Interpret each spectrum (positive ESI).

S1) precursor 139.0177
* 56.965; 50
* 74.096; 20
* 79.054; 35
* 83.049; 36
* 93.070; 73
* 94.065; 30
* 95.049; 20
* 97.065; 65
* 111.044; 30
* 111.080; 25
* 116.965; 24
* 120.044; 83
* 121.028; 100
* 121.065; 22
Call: Unassigned. Retention time: 2.5 min.

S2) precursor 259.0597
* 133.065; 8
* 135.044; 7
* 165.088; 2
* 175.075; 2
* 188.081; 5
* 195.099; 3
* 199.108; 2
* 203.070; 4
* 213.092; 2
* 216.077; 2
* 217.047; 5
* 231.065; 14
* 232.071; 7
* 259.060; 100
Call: Likely formula C14H10O5 ([M+H]+, ion C14H11O5+). Retention time: 2.5 min.

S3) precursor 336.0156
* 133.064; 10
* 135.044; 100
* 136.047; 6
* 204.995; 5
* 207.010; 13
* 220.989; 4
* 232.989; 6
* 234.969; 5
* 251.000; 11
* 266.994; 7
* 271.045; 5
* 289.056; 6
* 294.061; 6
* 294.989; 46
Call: Likely calcium adduct ion: CaC10H15NO7Cl+. Estimated probability 0.52. Retention time: 2.5 min.

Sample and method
Organism: Alternaria
Instrument: Q Exactive
Sample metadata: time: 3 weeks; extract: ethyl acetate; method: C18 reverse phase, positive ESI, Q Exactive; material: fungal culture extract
Dataset: Chemical and Genetic Fungal Diversity
